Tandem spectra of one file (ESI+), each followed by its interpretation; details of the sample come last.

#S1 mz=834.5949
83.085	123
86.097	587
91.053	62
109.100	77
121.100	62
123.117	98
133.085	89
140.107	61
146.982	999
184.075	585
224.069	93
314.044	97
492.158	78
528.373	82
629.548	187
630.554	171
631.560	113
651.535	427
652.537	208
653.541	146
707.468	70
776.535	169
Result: Fragments with one fitting formula: 140.107 C8H14NO+, 86.097 C5H12N+. Eluted at 1155 s.

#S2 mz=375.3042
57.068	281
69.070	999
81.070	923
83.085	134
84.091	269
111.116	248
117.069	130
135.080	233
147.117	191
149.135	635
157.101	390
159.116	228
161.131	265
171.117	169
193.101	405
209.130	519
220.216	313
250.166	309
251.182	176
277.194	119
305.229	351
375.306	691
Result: Fragments with one fitting formula: 147.117 C11H15+, 83.085 C6H11+, 81.070 C6H9+, 69.070 C5H9+. Eluted at 1477 s.

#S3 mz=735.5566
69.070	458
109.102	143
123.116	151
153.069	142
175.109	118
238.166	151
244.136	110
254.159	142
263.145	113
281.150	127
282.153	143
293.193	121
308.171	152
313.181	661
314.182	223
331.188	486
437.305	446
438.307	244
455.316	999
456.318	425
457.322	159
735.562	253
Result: Fragments with one fitting formula: 69.070 C5H9+. Eluted at 1449 s.

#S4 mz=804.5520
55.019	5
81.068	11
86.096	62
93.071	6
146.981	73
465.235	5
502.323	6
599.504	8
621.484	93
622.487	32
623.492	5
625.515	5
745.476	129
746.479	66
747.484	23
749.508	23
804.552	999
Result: Tentatively the lipid PC 36:4 (C44H80NO8P, [M+Na]+). A better scan would help confirm this. Estimated probability 0.56. Eluted at 1138 s.
Peak formulas, by exact mass: 55.019: C3H3O+; 86.096: C5H12N+; 146.981: C2H5NaO4P+; 599.504: C39H67O4+; 745.476: C41H71NaO8P+ (loss of C3H9N); 749.508: C41H75NaO8P+ (loss of C3H5N); 804.552: precursor

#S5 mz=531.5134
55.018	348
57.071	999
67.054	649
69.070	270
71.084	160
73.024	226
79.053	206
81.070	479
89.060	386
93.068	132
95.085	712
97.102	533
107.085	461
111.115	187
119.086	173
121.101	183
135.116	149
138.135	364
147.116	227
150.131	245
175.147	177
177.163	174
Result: Ion formula probably C36H67O2+. Estimated probability 0.82. Eluted at 1421 s.
Peak formulas, by exact mass: 55.018: C3H3O+; 57.071: C4H9+; 67.054: C5H7+; 69.070: C5H9+; 81.070: C6H9+; 95.085: C7H11+; 97.102: C7H13+; 107.085: C8H11+; 119.086: C9H11+; 121.101: C9H13+; 147.116: C11H15+; 177.163: C13H21+

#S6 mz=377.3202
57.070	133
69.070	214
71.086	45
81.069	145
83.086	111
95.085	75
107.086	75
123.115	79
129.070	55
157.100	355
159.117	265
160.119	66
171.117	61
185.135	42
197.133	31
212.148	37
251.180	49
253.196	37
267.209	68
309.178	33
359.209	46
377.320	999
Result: The ion is C28H41+. Estimated probability 0.99. Eluted at 1412 s.
Ranked candidates for C28H44O2 [M+H-2H2O]+: CC1=C(C=CC2=CCCC3(C)C2CCC3C(C)C=CC(C)C(C)C)CC(O)CC1O, p=6%; CC(C)C(C)C=CC(C)C1CCC2C3=C(CCC21C)C1(C)CCC(O)CC1(O)C=C3 (in silico), p=5%; something else, p=89%
Peak formulas, by exact mass: 57.070: C4H9+; 69.070: C5H9+; 71.086: C5H11+; 81.069: C6H9+; 83.086: C6H11+; 95.085: C7H11+; 107.086: C8H11+; 129.070: C10H9+; 159.117: C12H15+; 171.117: C13H15+; 197.133: C15H17+; 251.180: C19H23+; 253.196: C19H25+; 377.320: precursor

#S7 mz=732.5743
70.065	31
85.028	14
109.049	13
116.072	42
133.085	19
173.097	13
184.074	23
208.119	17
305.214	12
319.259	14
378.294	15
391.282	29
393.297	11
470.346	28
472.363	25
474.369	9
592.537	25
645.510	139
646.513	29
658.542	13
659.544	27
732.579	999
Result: Fragments with one fitting formula: 85.028 C4H5O2+, 70.065 C4H8N+. Commonly read as 70.065 (proline immonium), though other structures fit. Eluted at 1149 s.

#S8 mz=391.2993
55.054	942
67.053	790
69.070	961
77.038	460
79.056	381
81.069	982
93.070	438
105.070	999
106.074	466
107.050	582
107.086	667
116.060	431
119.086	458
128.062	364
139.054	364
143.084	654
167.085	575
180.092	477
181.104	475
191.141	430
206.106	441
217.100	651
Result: Fragments with one fitting formula: 119.086 C9H11+, 107.086 C8H11+, 105.070 C8H9+, 93.070 C7H9+, 69.070 C5H9+, 55.054 C4H7+. Eluted at 1399 s.

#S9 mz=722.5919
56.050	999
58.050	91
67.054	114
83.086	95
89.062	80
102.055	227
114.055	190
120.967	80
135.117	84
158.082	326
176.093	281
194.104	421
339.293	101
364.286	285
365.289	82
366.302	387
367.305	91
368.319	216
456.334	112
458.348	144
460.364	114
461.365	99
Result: Fragments with one fitting formula: 135.117 C10H15+, 114.055 C5H8NO2+, 102.055 C4H8NO2+, 67.054 C5H7+, 56.050 C3H6N+. Eluted at 1157 s.

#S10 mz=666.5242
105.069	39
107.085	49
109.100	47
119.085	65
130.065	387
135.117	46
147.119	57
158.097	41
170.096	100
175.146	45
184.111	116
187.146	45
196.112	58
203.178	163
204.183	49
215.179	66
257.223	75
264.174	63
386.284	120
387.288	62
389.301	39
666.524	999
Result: Fragments with one fitting formula: 170.096 C12H12N+, 158.097 C11H12N+, 135.117 C10H15+, 130.065 C9H8N+, 119.085 C9H11+, 107.085 C8H11+. Commonly read as 130.065 (indole methylene), though other structures fit. Eluted at 1407 s.

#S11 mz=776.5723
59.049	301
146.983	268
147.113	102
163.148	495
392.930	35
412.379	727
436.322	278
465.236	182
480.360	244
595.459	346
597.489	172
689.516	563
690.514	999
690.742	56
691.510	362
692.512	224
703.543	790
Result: Fragments with one fitting formula: 163.148 C12H19+, 147.113 C6H15N2O2+, 59.049 C3H7O+. Eluted at 1288 s.

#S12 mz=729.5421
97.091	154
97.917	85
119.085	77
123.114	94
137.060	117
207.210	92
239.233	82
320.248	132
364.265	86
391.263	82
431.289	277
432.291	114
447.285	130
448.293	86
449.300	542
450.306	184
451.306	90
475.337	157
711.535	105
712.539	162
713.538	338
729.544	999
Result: Ion formula probably C43H73N2O7+. Estimated probability 0.60. Eluted at 1444 s.
Peak formulas, by exact mass: 119.085: C9H11+; 137.060: C8H9O2+; 364.265: C25H34NO+; 391.263: C27H35O2+; 431.289: C25H39N2O4+; 447.285: C25H39N2O5+; 448.293: C25H40N2O5+•; 449.300: C25H41N2O5+; 475.337: C24H47N2O7+; 712.539: C43H72N2O6+•; 729.544: precursor

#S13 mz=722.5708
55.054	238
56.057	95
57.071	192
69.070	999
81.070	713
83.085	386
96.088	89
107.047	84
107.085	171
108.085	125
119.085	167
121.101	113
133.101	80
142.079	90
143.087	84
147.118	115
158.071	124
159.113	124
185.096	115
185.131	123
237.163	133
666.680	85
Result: Fragments with one fitting formula: 159.113 C7H15N2O2+, 158.071 C9H8N3+, 133.101 C10H13+, 107.085 C8H11+, 81.070 C6H9+, 69.070 C5H9+, 55.054 C4H7+. Eluted at 1455 s.

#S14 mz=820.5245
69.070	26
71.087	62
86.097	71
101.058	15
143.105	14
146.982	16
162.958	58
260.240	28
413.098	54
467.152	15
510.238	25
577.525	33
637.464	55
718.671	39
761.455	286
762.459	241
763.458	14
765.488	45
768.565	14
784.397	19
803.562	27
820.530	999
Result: Fragments with one fitting formula: 86.097 C5H12N+, 69.070 C5H9+. Commonly read as 86.097 (leucine or isoleucine immonium), though other structures fit. Eluted at 1127 s.

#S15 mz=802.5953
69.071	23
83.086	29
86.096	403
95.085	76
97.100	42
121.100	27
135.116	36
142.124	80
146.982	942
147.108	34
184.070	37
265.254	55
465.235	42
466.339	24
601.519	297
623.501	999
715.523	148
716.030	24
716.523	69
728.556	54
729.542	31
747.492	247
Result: Tentatively the lipid PC 36:2;O (C44H84NO9P, [M+H]+). This spectrum alone may not be enough to confirm it. Estimated probability 0.58. Eluted at 1385 s.
Peak formulas, by exact mass: 86.096: C5H12N+; 95.085: C7H11+; 142.124: C8H16NO+; 601.519: C39H69O4+; 623.501: C34H72O7P+; 716.523: C39H75NO8P+ (loss of C5H10O)

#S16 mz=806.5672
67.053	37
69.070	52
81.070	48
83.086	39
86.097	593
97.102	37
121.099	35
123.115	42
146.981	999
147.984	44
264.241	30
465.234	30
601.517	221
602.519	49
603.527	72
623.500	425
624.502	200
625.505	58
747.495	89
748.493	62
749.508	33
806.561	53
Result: Likely formula C44H82NO8P ([M+Na]+, ion C44H82NNaO8P+). Likely class: Glycerophospholipids. Estimated probability 0.82. Eluted at 1308 s.
Peak formulas, by exact mass: 69.070: C5H9+; 81.070: C6H9+; 86.097: C5H12N+; 146.981: C2H5NaO4P+; 747.495: C41H73NaO8P+ (loss of C3H9N); 806.561: precursor

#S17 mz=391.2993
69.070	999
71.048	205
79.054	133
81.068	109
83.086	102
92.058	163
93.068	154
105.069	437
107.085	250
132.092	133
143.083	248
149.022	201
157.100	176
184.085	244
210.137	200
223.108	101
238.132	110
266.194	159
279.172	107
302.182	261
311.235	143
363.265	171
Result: Fragments with one fitting formula: 107.085 C8H11+, 83.086 C6H11+, 79.054 C6H7+, 69.070 C5H9+. Eluted at 1447 s.

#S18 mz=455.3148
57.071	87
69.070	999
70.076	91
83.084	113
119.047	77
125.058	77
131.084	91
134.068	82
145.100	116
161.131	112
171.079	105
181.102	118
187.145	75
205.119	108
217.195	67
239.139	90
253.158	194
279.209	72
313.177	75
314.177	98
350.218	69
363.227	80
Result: Fragments with one fitting formula: 69.070 C5H9+. Eluted at 1450 s.

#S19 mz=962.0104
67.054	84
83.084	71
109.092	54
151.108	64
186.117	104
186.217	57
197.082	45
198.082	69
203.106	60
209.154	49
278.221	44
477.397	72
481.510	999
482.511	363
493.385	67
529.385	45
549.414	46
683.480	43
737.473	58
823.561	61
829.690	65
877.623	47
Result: Possibly a dimer of the ion at 481.510. Fragments with one fitting formula: 151.108 C5H15N2O3+, 67.054 C5H7+. Eluted at 1392 s.

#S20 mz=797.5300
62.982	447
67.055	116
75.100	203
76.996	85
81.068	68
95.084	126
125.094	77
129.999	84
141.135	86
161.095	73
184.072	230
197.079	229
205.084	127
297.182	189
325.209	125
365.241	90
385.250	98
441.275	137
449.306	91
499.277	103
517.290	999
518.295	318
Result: Fragments with one fitting formula: 67.055 C5H7+. Eluted at 1448 s.

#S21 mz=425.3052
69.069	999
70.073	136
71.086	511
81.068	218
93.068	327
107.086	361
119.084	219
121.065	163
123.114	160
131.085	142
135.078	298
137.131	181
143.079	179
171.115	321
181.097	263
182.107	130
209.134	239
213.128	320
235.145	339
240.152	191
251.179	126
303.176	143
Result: The ion is C28H41O3+. Eluted at 1457 s.

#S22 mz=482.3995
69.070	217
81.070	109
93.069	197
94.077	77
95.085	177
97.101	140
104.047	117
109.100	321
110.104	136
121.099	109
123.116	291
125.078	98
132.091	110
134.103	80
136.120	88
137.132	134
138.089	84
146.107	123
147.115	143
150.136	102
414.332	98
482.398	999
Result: Fragments with one fitting formula: 97.101 C7H13+, 95.085 C7H11+, 81.070 C6H9+, 69.070 C5H9+. Eluted at 1369 s.

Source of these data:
Species: Tolypocladium inflatum
Mass spectrometer: 6545 Q-TOF LC/MS
Study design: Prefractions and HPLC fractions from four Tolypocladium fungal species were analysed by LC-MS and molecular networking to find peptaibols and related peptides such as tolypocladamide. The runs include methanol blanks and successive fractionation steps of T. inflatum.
Preparation in this study: Fungal extracts were prefractionated and further separated by HPLC; fractions analysed on an Agilent 6545 Q-TOF LC/MS.
Dataset: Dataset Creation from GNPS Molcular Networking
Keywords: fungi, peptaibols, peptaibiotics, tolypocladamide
